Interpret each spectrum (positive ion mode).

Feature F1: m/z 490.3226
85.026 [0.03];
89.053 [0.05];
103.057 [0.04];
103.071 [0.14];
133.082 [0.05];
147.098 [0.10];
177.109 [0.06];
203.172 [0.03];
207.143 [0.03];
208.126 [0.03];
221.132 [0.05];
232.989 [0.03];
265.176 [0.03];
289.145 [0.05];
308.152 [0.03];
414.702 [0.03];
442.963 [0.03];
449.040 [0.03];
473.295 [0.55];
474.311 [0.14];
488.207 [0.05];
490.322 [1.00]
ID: Tentatively COCCOCCOCCOCCOCCOCCOCCOCCOCCOCCO (C21H44O11, [M+NH4]+). This scan alone may not settle the call. Estimated probability 0.60. RT = 2.5 min.
Fragment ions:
490.322 C21H48NO11+ precursor
473.295 C21H45O11+ (NH3 lost)
221.132 C17H17+
Structure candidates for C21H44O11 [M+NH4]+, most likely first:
COCCOCCOCCOCCOCCOCCOCCOCCOCCOCCO (60%)
something else (40%)

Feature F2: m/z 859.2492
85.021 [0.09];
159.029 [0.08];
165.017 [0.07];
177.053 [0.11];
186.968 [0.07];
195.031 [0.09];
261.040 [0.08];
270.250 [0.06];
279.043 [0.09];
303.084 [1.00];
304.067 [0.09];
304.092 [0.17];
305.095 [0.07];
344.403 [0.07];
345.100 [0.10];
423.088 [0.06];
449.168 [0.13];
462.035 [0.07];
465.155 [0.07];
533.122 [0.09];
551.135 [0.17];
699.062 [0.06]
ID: Tentative composition C37H47O23+. This scan alone may not settle the call. Estimated probability 0.81. RT = 2.5 min.
Fragment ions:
551.135 C25H27O14+
449.168 C19H29O12+
345.100 C11H21O12+
303.084 C16H15O6+
261.040 C13H9O6+
177.053 C10H9O3+
165.017 C8H5O4+
159.029 C6H7O5+

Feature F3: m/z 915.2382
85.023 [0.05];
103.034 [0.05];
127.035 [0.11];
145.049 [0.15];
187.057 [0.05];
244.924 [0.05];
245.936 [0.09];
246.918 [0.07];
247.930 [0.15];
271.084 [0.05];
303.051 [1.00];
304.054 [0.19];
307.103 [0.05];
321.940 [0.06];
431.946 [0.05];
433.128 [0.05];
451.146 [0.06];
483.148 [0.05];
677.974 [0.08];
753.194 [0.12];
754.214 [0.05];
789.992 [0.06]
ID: Tentative composition C39H47O25+. Likely class: Flavonoids. Estimated probability 0.79. RT = 2.6 min.
Fragment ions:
483.148 C22H27O12+
307.103 C12H19O9+
303.051 C15H11O7+
145.049 C6H9O4+

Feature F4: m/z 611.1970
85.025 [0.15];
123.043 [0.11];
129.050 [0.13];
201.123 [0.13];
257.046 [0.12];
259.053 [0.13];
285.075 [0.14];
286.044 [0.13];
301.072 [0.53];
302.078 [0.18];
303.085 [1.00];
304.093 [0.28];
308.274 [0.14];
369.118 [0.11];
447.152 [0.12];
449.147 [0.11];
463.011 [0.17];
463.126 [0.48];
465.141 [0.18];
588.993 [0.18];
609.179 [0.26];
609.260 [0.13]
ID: [M+H]+ of C28H34O15; probably Hesperidin, COc1ccc(C2CC(=O)c3c(O)cc(OC4OC(COC5OC(C)C(O)C(O)C5O)C(O)C(O)C4O)cc3O2)cc1O or a near isomer. Estimated probability 0.81. RT = 2.9 min.
Fragment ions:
465.141 C22H25O11+
463.126 C22H23O11+
447.152 C19H27O12+
369.118 C17H21O9+
303.085 C16H15O6+
301.072 C16H13O6+
285.075 C16H13O5+
123.043 C7H7O2+
Structure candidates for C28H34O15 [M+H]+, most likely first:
Hesperidin, COc1ccc(C2CC(=O)c3c(O)cc(OC4OC(COC5OC(C)C(O)C(O)C5O)C(O)C(O)C4O)cc3O2)cc1O (15%)
Clematin, COc1cc(C2CC(=O)c3c(O)cc(OC4OC(COC5OC(C)C(O)C(O)C5O)C(O)C(O)C4O)cc3O2)ccc1O (5%)
Neohesperidin, COc1ccc(C2CC(=O)c3c(O)cc(OC4OC(CO)C(O)C(O)C4OC4OC(C)C(O)C(O)C4O)cc3O2)cc1O (4%)
COc1cc(C2=C(OC3OC(COC4OC(C)C(O)C(O)C4O)C(O)C(O)C3O)C=C3C(O)=CC(O)=CC3O2)ccc1O (4%)
COc1ccc(C=CC(=O)c2c(O)cc(OC3OC(CO)C(O)C(O)C3OC3OC(C)C(O)C(O)C3O)cc2O)cc1O (3%)
something else (69%)

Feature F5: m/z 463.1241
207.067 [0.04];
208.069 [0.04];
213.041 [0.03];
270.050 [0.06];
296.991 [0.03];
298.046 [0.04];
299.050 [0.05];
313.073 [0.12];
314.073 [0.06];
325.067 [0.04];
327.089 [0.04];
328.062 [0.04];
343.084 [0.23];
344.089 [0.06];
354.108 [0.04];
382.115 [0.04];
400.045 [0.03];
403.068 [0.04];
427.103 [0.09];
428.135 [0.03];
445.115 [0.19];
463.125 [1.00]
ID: Tentative composition C22H23O11+. May be an in-source fragment. RT = 2.5 min

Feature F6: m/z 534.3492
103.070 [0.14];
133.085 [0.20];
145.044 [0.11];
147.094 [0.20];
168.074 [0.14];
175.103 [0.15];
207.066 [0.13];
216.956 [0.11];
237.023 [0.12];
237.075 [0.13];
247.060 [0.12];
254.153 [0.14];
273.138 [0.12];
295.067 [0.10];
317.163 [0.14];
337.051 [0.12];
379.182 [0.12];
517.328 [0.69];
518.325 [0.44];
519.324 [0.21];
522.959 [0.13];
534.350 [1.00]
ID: Tentative composition C23H52NO12+. This scan alone may not settle the call. RT = 2.7 min

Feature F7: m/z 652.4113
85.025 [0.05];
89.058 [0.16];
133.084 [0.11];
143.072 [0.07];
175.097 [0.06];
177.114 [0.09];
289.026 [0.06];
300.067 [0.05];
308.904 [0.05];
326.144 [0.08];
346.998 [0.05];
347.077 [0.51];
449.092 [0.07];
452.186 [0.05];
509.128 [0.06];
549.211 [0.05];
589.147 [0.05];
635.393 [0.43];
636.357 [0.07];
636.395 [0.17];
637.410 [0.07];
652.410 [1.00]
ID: Tentative composition C28H62NO15+. This scan alone may not settle the call. RT = 2.6 min

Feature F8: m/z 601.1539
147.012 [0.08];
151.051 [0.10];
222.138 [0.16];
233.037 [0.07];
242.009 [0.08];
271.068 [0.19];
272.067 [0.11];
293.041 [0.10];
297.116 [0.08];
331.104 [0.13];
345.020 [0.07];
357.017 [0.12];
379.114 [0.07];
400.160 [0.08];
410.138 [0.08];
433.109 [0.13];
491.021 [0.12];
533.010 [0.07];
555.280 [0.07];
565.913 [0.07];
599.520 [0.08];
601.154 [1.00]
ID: Tentative composition C27H30NaO14+. This scan alone may not settle the call. Estimated probability 0.69. RT = 2.7 min.
Fragment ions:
601.154 C27H30NaO14+ precursor
357.017 C15H10NaO9+
331.104 C14H19O9+
297.116 C11H21O9+
Structure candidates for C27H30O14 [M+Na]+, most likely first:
CC1OC(OCC2OC(Oc3cc(O)c4c(=O)c(O)c(-c5ccccc5)oc4c3)C(O)C(O)C2O)C(O)C(O)C1O (9%)
CC1OC(OC2C(CO)OC(Oc3ccc4c(=O)cc(-c5ccc(O)c(O)c5)oc4c3)C(O)C2O)C(O)C(O)C1O (6%)
CC1OC(OCC2OC(Oc3ccc4oc(-c5ccc(O)cc5)cc(=O)c4c3O)C(O)C(O)C2O)C(O)C(O)C1O (5%)
something else (80%)

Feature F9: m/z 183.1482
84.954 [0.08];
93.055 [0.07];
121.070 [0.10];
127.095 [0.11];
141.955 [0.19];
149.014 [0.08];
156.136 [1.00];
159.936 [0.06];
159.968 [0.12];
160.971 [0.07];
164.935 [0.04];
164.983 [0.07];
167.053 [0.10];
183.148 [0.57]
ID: Likely formula C10H18N2O ([M+H]+, ion C10H19N2O+). This scan alone may not settle the call. Estimated probability 0.86. RT = 2.9 min.
Fragment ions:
183.148 C10H19N2O+ precursor
156.136 C9H18NO+ (HCN lost)

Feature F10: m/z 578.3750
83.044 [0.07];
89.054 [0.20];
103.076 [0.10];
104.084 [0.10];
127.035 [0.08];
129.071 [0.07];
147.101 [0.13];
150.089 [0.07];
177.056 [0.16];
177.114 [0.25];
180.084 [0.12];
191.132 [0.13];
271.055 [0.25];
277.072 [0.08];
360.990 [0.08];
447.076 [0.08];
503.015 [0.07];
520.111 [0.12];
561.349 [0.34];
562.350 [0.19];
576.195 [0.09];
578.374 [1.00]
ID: Tentative composition C25H56NO13+. RT = 2.8 min

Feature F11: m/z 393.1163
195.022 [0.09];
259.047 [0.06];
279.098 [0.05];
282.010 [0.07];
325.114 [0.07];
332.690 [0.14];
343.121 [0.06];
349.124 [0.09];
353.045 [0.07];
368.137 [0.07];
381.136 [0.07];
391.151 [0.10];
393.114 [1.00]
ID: The ion is C17H22NaO9+. This ion alone may not settle the call. RT = 2.6 min

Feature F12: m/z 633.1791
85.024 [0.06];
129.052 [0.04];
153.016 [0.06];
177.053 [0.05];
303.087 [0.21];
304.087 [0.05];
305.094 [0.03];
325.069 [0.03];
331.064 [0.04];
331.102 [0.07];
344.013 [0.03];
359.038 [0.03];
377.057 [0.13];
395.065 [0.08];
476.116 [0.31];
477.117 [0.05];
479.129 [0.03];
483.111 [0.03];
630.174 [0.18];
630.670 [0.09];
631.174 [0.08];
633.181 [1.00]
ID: [M+Na]+ of C28H34O15; probably Neohesperidin, COc1ccc(C2CC(=O)c3c(O)cc(OC4OC(CO)C(O)C(O)C4OC4OC(C)C(O)C(O)C4O)cc3O2)cc1O or a near isomer. Estimated probability 0.82. RT = 2.8 min.
Fragment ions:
377.057 C10H17O15+
303.087 C16H15O6+
153.016 C5H6NaO4+
129.052 C4H10NaO3+
Structure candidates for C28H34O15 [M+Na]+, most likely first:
Hesperidin, COc1ccc(C2CC(=O)c3c(O)cc(OC4OC(COC5OC(C)C(O)C(O)C5O)C(O)C(O)C4O)cc3O2)cc1O (19%)
Clematin, COc1cc(C2CC(=O)c3c(O)cc(OC4OC(COC5OC(C)C(O)C(O)C5O)C(O)C(O)C4O)cc3O2)ccc1O (9%)
Neohesperidin, COc1ccc(C2CC(=O)c3c(O)cc(OC4OC(CO)C(O)C(O)C4OC4OC(C)C(O)C(O)C4O)cc3O2)cc1O (5%)
COc1ccc(C2CC(=O)c3c(O)cc(OC4OCC(O)(COC5OC(C)C(O)C(O)C5O)C(O)C4O)cc3O2)cc1O (5%)
COc1ccc(C2CC(=O)c3c(O)cc(OC4OC(C(O)C5OC(C)C(O)C(O)C5O)C(O)C(O)C4O)cc3O2)cc1O (4%)
something else (58%)

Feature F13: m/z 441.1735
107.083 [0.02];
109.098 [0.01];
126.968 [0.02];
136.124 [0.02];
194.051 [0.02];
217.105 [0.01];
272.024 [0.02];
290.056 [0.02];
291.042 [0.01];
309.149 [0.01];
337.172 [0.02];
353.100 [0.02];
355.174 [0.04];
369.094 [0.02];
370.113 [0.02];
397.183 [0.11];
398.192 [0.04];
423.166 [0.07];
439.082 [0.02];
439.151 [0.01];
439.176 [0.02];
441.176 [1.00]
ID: Tentative composition C19H30NaO10+. This scan alone may not settle the call. RT = 2.6 min

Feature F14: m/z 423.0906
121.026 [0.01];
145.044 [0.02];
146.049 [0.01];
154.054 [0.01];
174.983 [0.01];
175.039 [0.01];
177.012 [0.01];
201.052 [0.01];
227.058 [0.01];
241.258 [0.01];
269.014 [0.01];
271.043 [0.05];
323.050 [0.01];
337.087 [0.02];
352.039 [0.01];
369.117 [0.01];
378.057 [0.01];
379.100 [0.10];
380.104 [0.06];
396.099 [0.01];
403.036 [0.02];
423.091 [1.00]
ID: Tentative composition C17H20NaO11+. Estimated probability 0.58. RT = 2.5 min.
Fragment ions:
423.091 C17H20NaO11+ precursor
379.100 C16H20NaO9+ (CO2 lost)
337.087 C14H18NaO8+ (C3H2O3 lost)
269.014 C7H9O11+
175.039 C10H7O3+
174.983 C3H4NaO7+
121.026 C5H6NaO2+

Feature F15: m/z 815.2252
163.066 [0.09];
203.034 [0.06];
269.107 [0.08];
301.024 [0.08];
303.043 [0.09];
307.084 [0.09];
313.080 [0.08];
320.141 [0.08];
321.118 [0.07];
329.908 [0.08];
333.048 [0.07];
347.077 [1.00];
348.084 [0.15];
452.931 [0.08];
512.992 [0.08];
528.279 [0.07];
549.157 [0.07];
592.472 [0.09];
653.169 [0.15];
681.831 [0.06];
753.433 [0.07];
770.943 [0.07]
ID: Tentative composition C35H43O22+. Estimated probability 0.83. RT = 2.5 min.
Fragment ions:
653.169 C29H33O17+
549.157 C26H29O13+
347.077 C17H15O8+
321.118 C13H21O9+
307.084 C8H19O12+
203.034 C11H7O4+
Structure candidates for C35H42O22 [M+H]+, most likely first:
COc1cc(-c2oc3c(OC)c(O)cc(O)c3c(=O)c2OC2OC(COC(=O)CC(C)(O)CC(=O)OC3OC(CO)C(O)C(O)C3O)C(O)C(O)C2O)ccc1O (14%)
something else (86%)

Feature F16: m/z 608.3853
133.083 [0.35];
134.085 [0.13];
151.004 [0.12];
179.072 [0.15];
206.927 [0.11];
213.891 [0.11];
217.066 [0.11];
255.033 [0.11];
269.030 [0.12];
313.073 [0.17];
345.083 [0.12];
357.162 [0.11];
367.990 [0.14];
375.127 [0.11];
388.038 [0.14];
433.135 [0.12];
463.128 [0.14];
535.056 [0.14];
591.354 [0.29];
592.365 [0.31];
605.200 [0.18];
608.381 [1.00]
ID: Tentative composition C26H58NO14+. This scan alone may not settle the call. RT = 2.5 min

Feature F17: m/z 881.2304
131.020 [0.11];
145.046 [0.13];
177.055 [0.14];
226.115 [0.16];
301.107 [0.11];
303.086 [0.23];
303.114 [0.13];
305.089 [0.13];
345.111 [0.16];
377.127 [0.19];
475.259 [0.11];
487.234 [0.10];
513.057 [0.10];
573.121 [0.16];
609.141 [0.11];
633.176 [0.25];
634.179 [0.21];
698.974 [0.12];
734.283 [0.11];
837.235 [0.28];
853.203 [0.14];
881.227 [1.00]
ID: Tentative composition C37H46NaO23+. This ion alone may not settle the call. Estimated probability 0.79. RT = 2.5 min.
Fragment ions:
881.227 C37H46NaO23+ precursor
853.203 C35H42NaO23+ (C2H4 lost)
837.235 C36H46NaO21+ (CO2 lost)
303.086 C16H15O6+
301.107 C17H17O5+
177.055 C10H9O3+
145.046 C4H10NaO4+

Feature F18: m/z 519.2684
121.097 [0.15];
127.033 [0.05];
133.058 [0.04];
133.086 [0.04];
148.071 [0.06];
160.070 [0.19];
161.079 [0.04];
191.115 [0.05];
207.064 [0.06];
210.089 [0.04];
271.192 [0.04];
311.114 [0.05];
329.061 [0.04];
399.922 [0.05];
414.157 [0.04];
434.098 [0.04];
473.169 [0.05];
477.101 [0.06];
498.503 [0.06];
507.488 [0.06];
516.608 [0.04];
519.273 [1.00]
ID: Tentative composition C27H39N2O8+. This scan alone may not settle the call. RT = 2.6 min

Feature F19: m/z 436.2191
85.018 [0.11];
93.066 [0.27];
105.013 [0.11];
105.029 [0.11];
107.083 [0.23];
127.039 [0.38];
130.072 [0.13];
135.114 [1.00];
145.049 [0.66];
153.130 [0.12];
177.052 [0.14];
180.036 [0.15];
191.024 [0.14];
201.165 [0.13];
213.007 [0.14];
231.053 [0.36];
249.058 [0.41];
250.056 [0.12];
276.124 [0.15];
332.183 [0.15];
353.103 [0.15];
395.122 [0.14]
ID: The ion is C19H34NO10+. RT = 2.6 min

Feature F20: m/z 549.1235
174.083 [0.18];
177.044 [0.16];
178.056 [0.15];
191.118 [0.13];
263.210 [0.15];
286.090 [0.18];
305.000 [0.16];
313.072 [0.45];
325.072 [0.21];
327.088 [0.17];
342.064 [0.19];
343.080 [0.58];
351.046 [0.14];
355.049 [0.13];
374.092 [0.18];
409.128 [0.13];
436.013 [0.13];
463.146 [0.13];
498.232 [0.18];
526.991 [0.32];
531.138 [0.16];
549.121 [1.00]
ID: Tentative composition C25H25O14+. RT = 2.7 min

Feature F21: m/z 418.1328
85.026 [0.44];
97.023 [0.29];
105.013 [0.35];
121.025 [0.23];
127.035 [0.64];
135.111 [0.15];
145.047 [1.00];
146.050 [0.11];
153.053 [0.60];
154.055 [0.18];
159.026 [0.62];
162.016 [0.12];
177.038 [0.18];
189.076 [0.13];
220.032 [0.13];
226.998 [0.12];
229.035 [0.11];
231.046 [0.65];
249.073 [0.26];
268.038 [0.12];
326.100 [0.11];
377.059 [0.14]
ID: Tentative composition C17H24NO11+. This scan alone may not settle the call. Some main peaks are unassigned, so the spectrum may be mixed. RT = 2.5 min

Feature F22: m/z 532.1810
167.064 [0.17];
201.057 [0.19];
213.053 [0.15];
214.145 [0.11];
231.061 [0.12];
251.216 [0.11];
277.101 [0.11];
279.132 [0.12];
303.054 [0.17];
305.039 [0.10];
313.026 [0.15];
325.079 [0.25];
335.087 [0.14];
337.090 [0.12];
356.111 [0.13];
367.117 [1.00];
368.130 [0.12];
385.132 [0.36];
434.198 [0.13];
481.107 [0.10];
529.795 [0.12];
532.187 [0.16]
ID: Tentative composition C26H30NO11+. Estimated probability 0.50. RT = 2.9 min.
Fragment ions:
367.117 C21H19O6+
356.111 C19H18NO6+
337.090 C16H17O8+
335.087 C20H15O5+
277.101 C22H13+
214.145 C11H20NO3+
213.053 C13H9O3+

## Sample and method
Organism: Citrus sinensis
Mass spectrometer: maXis 4G
Sample metadata: extract: ethanol (100%); material: leaf
Study: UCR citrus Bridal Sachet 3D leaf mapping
Keywords: citrus, orange, HLB, greening, leaf
